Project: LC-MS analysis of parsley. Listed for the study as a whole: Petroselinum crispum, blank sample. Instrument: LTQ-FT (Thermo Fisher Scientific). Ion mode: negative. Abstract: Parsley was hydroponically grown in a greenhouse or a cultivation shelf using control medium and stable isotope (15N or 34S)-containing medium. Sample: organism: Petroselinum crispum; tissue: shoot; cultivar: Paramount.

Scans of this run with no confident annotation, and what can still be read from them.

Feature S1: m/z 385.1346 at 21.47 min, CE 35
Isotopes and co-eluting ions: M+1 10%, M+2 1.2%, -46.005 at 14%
153.0584 6
197.1024 3
225.0888 10
267.0576 2
339.1633 7
340.1858 44
341.1461 100 C13H25O10- loss of CO2
Result: Ion formula probably C14H25O12-. Another ion of the same compound would help confirm this. (p = 0.89)

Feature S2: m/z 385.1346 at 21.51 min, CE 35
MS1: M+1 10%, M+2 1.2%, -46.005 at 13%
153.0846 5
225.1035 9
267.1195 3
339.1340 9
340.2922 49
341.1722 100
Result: Ion formula probably C14H25O12-. Another ion of the same compound would help confirm this. Some main peaks are unassigned, so the spectrum may be mixed.

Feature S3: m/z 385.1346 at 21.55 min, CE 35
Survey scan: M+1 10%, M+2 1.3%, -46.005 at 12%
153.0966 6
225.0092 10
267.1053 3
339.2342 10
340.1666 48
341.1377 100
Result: Ion formula probably C14H25O12-. Another ion of the same compound would help confirm this. Some main peaks are unassigned, so the spectrum may be mixed.

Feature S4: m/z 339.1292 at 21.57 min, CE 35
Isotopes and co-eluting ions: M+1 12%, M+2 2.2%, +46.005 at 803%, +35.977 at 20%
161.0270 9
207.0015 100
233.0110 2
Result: Ion formula C13H23O10-; adduct and structure open. This scan alone may not settle the call. Some main peaks are unassigned, so the spectrum may be mixed.

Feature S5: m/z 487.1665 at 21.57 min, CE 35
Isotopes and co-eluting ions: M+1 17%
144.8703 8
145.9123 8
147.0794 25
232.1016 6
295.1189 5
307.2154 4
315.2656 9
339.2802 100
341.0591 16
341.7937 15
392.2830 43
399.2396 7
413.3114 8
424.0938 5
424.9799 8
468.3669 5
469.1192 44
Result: Ion formula probably C18H31O15-. Some main peaks are unassigned, so the spectrum may be mixed.

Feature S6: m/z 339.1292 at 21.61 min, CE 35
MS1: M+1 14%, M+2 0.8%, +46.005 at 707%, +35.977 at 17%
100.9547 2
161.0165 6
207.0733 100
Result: Ion formula C13H23O10-; adduct and structure open. This scan alone may not settle the call.

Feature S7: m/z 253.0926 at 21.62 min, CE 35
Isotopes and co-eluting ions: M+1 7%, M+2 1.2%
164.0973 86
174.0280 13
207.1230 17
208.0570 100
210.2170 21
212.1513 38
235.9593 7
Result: Ion formula probably C9H17O8-. Some main peaks are unassigned, so the spectrum may be mixed.

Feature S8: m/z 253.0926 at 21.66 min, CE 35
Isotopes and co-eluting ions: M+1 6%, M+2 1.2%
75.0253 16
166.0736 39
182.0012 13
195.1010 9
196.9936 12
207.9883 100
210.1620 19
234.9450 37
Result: Ion formula probably C9H17O8-. This scan alone may not settle the call. Some main peaks are unassigned, so the spectrum may be mixed.

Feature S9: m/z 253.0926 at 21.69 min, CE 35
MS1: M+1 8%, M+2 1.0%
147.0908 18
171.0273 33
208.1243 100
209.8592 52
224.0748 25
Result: Ion formula probably C9H17O8-. This scan alone may not settle the call. Some main peaks are unassigned, so the spectrum may be mixed.

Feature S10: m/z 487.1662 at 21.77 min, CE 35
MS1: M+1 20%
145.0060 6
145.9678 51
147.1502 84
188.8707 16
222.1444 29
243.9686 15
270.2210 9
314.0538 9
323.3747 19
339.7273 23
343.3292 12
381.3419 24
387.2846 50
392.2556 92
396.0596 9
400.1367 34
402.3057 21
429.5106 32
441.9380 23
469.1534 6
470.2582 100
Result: Ion formula probably C18H31O15-. This scan alone may not settle the call. Some main peaks are unassigned, so the spectrum may be mixed.

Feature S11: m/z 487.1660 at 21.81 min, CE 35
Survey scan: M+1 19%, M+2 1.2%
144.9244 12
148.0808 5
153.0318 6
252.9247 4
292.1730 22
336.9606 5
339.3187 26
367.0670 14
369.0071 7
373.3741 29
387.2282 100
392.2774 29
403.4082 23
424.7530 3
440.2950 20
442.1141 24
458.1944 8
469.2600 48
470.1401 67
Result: Ion formula probably C18H31O15-. This scan alone may not settle the call. Some main peaks are unassigned, so the spectrum may be mixed.

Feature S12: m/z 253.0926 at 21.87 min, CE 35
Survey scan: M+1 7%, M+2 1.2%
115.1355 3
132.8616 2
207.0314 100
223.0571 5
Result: Ion formula probably C9H17O8-. This scan alone may not settle the call. Some main peaks are unassigned, so the spectrum may be mixed.

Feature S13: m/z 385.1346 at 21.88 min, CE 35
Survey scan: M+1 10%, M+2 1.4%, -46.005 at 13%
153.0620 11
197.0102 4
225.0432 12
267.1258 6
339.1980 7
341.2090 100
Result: Ion formula probably C14H25O12-. Another ion of the same compound would help confirm this. Some main peaks are unassigned, so the spectrum may be mixed.

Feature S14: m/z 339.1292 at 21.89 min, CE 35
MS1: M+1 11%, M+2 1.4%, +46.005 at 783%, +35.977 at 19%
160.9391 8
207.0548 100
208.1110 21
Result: Ion formula C13H23O10-; adduct and structure open. This scan alone may not settle the call. Some main peaks are unassigned, so the spectrum may be mixed.

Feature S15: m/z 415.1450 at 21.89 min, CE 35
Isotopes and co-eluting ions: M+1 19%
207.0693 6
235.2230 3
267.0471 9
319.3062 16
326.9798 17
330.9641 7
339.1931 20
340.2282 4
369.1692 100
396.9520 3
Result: Tentative formulas, best first: C20H23N4O4S- (score 0.12, explains 43%). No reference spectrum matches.
